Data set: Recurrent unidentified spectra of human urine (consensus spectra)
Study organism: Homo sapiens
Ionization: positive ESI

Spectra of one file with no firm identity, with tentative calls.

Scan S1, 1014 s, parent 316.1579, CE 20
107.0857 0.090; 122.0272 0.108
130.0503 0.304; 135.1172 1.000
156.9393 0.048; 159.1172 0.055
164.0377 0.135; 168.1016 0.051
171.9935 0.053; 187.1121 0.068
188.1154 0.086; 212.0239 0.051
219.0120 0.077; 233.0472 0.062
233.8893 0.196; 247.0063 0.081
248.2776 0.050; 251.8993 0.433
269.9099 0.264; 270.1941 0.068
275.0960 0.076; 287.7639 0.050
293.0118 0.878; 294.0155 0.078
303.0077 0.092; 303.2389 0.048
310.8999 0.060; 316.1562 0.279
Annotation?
Best ion formula, uncertain: C15H26NO4S+. The call may need more than this one scan.

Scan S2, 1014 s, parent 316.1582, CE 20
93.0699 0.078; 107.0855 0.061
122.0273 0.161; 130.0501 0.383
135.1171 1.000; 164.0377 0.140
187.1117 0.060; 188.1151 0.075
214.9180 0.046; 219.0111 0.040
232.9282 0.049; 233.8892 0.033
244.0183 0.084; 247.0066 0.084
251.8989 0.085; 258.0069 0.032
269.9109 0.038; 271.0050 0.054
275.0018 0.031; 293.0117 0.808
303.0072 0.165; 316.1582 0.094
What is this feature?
Fragments with one fitting formula: 135.1171 C10H15+, 130.0501 C5H8NO3+, 107.0855 C8H11+, 93.0699 C7H9+.

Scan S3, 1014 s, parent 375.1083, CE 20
171.0807 1.000 (C12H11O+); 313.0505 0.038
357.1464 0.049; 375.1075 0.045 (C19H19O8+ (precursor))
Annotation?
Best ion formula, uncertain: C19H19O8+. This scan alone may not settle the call.

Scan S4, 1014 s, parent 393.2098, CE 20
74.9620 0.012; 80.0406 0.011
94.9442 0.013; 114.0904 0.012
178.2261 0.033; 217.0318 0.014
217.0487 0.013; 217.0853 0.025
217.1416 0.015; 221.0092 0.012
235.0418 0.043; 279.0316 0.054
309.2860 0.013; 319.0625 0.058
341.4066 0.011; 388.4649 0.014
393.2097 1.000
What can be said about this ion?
Composition C16H34NaO9+; not identified further. This ion alone may not settle the call.

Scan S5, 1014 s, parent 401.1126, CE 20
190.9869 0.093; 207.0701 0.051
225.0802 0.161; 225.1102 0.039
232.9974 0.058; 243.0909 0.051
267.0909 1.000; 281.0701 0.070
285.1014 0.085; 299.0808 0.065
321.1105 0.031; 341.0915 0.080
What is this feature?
Probably not a sample metabolite as such: calcium adduct ion, CaC16H25O9+. This scan alone may not settle the call.

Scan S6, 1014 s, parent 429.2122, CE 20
72.9766 0.040; 99.8517 0.058
111.0247 0.060; 127.8757 0.030
167.8239 0.062; 177.1273 0.119 (C12H17O+)
199.8896 0.063; 214.2139 0.059
217.1588 0.087 (C15H21O+); 235.1337 0.064 (C14H19O3+)
235.1696 1.000 (C15H23O2+); 245.0697 0.080
246.7629 0.049; 253.0862 0.102
253.1413 0.687; 253.1799 0.789 (C15H25O3+)
262.9602 0.056; 263.0431 0.064
316.2174 0.033; 347.9927 0.068
369.0436 0.074
Which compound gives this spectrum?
C21H33O9+; most likely C21H32O9 as [M+H]+. No structure assigned. This scan alone may not settle the call.

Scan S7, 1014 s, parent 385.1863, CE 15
133.1014 0.542 (C10H13+); 137.0964 0.147 (C9H13O+)
149.1327 0.041 (C11H17+); 191.1433 1.000 (C13H19O+)
209.1153 0.220; 209.1538 0.102 (C13H21O2+)
Identity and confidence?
C19H29O8+; most likely C19H28O8 as [M+H]+. No structure assigned. Class: Fatty Acyls.
Ranked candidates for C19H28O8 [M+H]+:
- CC1=CC(=O)CC(C)(C)C1C=CC(C)OC1OC(C(=O)O)C(O)C(O)C1O (in silico), p=0.13
- not listed, p=0.87

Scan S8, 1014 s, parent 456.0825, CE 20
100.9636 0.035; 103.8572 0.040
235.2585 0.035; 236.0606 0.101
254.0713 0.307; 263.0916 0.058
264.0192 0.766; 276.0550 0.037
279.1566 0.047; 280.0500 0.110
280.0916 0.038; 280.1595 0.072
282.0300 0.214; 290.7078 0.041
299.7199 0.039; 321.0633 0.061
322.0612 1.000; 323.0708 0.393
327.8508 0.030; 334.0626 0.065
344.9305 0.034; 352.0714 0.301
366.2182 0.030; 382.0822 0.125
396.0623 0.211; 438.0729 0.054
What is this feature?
Neutral losses: C2H4O2 to 396.0623, C2H2O3 to 382.0822, C6H8O6 to 280.0500.

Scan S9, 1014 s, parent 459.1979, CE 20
61.0396 0.080; 89.0596 0.088 (C4H9O2+)
133.0857 0.107 (C6H13O3+); 159.1171 0.285 (C12H15+)
177.1121 0.030; 265.1071 0.059 (C14H17O5+)
283.0935 0.109 (C12H15N2O6+); 283.1314 0.059
283.1504 0.038; 299.1278 0.030
317.1393 0.031; 325.0578 0.041
326.0629 0.046; 327.1212 0.040
345.1336 0.063 (C19H21O6+); 363.1440 1.000 (C19H23O7+)
381.1545 0.116 (C19H25O8+); 441.1330 0.031
What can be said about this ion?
Best ion formula, uncertain: C20H31N2O10+. This scan alone may not settle the call.

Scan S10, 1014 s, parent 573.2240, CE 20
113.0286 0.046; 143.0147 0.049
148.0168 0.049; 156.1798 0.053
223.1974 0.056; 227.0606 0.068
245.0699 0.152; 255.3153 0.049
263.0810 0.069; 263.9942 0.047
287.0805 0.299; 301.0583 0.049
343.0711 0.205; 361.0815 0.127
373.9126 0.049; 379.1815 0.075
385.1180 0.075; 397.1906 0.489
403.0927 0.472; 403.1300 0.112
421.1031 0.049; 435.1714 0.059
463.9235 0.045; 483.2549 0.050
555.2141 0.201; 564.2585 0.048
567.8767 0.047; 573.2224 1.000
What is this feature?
Neutral losses: H2O to 555.2141. Tentative formulas, best first: C24H37N4O10S+ (score 0.08, explains 87%).

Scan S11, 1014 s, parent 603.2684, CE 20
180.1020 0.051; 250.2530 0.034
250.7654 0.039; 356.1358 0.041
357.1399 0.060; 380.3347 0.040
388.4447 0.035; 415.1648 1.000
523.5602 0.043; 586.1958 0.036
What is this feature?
Tentative formulas, best first: C32H40N2NaO8+ (score 0.34, explains 56%).

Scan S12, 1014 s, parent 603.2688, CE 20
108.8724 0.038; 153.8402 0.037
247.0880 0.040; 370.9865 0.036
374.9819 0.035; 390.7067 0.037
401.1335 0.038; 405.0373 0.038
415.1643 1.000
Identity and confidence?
Tentative formulas, best first: C23H41F2N4O12+ (score 0.98, explains 55%). Top candidate: [M+H]+ of C23H40F2N4O12.

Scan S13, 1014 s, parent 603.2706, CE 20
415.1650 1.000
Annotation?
Tentative formulas, best first: C34H39N2O8+ (score 0.20, explains 57%).

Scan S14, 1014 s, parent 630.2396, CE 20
178.2255 0.035; 278.1752 1.000 (C16H24NO3+)
454.2075 0.288 (C22H32NO9+)
What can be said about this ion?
Best ion formula, uncertain: C28H40NO15+.

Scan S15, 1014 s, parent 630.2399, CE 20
278.1754 1.000 (C16H24NO3+); 454.2076 0.275 (C22H32NO9+)
What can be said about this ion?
C28H40NO15+; most likely C28H39NO15 as [M+H]+. No structure assigned. This scan alone may not settle the call.

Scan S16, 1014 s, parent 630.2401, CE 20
278.1753 1.000 (C16H24NO3+); 454.2073 0.264 (C22H32NO9+)
Best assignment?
C28H40NO15+; most likely C28H39NO15 as [M+H]+. No structure assigned. This scan alone may not settle the call.

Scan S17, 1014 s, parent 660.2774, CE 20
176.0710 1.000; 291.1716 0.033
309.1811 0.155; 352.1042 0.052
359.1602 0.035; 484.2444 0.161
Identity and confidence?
Neutral losses: C6H8O6 to 484.2444. Tentative formulas, best first: C32H42N3O12+ (score 0.17, explains 78%).

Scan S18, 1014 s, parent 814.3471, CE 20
159.1166 0.123 (C12H15+); 160.9888 0.059
175.9542 0.055; 231.7434 0.051
254.1104 0.050; 268.8134 0.053
287.1258 0.120; 362.9017 0.054
363.1440 1.000 (C19H23O7+); 381.1547 0.262 (C19H25O8+)
402.4931 0.076; 437.1134 0.058 (C13H25O16+)
461.0483 0.046; 470.9249 0.047
533.8112 0.067; 576.2337 0.048
615.3331 0.054; 656.0550 0.050
713.6642 0.056; 777.0508 0.059
783.2033 0.062; 793.6074 0.058
Which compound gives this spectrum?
C38H56NO18+; most likely C19H26O9 as [2M+NH4]+. No structure assigned. This ion alone may not settle the call.

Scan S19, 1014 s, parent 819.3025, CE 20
361.1139 0.070 (C15H21O10+); 421.0802 0.106 (C10H22NaO16+)
421.1474 1.000 (C19H26NaO9+)
Which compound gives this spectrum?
C38H52NaO18+; most likely C19H26O9 as [2M+Na]+. No structure assigned. This ion alone may not settle the call.
